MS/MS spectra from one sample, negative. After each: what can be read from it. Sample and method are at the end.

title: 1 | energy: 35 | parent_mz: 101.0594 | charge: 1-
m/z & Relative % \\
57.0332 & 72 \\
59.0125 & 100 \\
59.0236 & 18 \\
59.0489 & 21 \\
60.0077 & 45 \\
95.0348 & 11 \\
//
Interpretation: Mass differences fit C2H2O to 59.0489, C3H6 to 59.0125. Eluted at 26.6 min.

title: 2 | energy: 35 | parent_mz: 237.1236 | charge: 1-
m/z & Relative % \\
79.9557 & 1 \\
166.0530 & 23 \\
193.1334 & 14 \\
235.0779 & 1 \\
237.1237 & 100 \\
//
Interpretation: Best ion formula, uncertain: C12H17N2O3-. Eluted at 26.7 min.

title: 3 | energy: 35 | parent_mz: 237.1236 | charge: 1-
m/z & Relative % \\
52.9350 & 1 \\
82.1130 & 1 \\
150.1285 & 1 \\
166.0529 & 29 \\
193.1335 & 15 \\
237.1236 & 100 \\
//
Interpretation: Best ion formula, uncertain: C12H17N2O3-. Eluted at 27.5 min.

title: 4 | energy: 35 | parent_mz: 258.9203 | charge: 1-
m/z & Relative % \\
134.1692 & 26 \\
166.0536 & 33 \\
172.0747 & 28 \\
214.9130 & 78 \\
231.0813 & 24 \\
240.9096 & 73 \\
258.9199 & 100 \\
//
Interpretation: Reads as inorganic or metal-containing ion. This scan alone may not settle the call. (p = 0.78). Eluted at 27.1 min.

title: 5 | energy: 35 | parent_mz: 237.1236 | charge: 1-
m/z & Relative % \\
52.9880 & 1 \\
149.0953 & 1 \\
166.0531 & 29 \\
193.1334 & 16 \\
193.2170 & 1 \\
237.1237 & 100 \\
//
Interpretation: Best ion formula, uncertain: C12H17N2O3-. This scan alone may not settle the call. Eluted at 27.1 min.

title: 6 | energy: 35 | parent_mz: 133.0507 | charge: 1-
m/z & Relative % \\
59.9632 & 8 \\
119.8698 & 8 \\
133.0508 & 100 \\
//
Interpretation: Best ion formula, uncertain: C5H9O4-. This scan alone may not settle the call. Eluted at 26.6 min.

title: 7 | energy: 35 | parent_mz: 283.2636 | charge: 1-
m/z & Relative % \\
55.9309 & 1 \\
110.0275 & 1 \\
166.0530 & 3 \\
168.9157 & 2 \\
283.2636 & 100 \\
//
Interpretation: Ion formula C18H35O2-; adduct and structure open. Eluted at 26.8 min.

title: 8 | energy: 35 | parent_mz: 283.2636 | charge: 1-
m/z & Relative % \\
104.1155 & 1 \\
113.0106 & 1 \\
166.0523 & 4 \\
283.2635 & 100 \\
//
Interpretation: Ion formula C18H35O2-; adduct and structure open. Eluted at 27.2 min.

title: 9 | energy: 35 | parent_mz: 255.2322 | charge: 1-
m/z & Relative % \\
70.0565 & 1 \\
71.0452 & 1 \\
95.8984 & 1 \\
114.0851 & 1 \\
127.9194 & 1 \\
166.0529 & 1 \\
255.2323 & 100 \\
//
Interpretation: Best ion formula, uncertain: C16H31O2-. Eluted at 26.4 min.

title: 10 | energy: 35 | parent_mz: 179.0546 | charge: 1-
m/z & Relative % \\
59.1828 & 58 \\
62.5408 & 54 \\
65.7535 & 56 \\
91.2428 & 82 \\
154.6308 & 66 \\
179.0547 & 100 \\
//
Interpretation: Best ion formula, uncertain: C6H11O6-. This ion alone may not settle the call. Some main peaks are unassigned, so the spectrum may be mixed. The spectrum may be mixed. Eluted at 26.7 min.

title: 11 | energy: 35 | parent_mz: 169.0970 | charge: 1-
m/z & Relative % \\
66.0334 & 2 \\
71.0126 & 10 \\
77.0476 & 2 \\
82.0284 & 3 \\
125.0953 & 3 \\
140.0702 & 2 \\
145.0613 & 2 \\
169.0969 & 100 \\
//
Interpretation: Ion formula C8H13N2O2-; adduct and structure open. This scan alone may not settle the call. Eluted at 26.7 min.

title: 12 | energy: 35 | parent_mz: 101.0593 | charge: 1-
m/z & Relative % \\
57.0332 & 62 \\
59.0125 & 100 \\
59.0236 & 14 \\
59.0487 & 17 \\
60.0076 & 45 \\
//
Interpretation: Mass differences fit C3H6 to 59.0125. The spectrum may be mixed. Eluted at 27.0 min.

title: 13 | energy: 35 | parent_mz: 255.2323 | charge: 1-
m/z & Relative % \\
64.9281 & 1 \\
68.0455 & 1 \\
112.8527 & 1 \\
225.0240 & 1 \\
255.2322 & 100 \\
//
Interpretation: Ion formula C16H31O2-; adduct and structure open. Eluted at 26.8 min.

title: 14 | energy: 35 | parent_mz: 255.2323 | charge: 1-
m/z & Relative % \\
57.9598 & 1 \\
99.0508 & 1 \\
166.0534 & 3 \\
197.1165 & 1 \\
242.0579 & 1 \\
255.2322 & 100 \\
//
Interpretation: Ion formula C16H31O2-; adduct and structure open. Eluted at 27.3 min.

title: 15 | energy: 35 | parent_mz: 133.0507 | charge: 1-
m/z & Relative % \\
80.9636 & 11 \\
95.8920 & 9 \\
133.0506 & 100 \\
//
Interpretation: Best ion formula, uncertain: C5H9O4-. This scan alone may not settle the call. Eluted at 27.4 min.

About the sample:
Source: Mus musculus
Instrument: Thermo Q Exactive Orbitrap
Run details: genotype: Akita diabetic dam; treatment: 13C-glucose infusion of dam for 3 hours; material: fetal brain; health: diabetic pregnancy (hyperglycemic); time: embryonic day 18; chromatography: HILIC; SeQuant ZIC-HILIC (150 x 2.1mm,5um)
Title: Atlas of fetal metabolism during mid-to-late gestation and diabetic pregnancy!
